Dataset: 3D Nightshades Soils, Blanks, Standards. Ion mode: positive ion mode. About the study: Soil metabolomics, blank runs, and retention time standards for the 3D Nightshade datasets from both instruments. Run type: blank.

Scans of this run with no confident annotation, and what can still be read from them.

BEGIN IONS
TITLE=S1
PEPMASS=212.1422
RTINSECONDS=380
93.0575 2
120.0807 35 C8H10N+ (C7H8 lost)
121.0849 4
134.0962 3 C9H12N+ (C6H6 lost)
135.1041 13
136.1055 2
168.0828 3
169.0879 9
170.0960 24 C12H12N+ (C3H6 lost)
171.0988 3
212.1425 100 C15H18N+ (precursor)
END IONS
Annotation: [M+H]+ of C15H17N; best candidate, uncertain: N-phenyl-4-propan-2-ylaniline, CC(C)c1ccc(Nc2ccccc2)cc1.
Candidates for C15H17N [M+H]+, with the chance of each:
  68% N-phenyl-4-propan-2-ylaniline, CC(C)c1ccc(Nc2ccccc2)cc1
  32% other

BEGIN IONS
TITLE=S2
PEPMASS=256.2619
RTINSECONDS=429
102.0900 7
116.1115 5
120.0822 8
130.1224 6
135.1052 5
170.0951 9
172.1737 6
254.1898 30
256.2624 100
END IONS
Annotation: Ion formula C16H34NO+; adduct and structure open. A better scan would help confirm this.

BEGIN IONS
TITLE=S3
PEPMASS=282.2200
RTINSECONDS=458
134.0957 26 C9H12N+
211.1341 9
282.2202 100 C20H28N+ (precursor)
END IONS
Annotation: Ion formula C20H28N+; adduct and structure open.

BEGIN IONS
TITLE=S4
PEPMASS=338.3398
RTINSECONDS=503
102.0938 5
134.0955 3
256.2620 100 C16H34NO+ (C6H10 lost)
257.2650 10
338.3401 40 C22H44NO+ (precursor)
END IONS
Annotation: [M+H]+ of C22H43NO; probably N-cyclohexylhexadecanamide, CCCCCCCCCCCCCCCC(=O)NC1CCCCC1 or a near isomer.
Candidates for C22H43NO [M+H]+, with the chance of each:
  75% N-cyclohexylhexadecanamide, CCCCCCCCCCCCCCCC(=O)NC1CCCCC1
  25% other

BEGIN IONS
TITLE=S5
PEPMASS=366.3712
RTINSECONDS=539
102.0919 4 C5H12NO+
284.2934 100 C18H38NO+ (C6H10 lost)
285.2949 13
286.3030 4
366.3708 55 C24H48NO+ (precursor)
END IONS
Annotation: Tentatively N-cyclohexyloctadecanamide, CCCCCCCCCCCCCCCCCC(=O)NC1CCCCC1 or a related isomer (C24H47NO, [M+H]+).
Candidates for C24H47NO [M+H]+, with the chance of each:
  66% N-cyclohexyloctadecanamide, CCCCCCCCCCCCCCCCCC(=O)NC1CCCCC1
  34% other
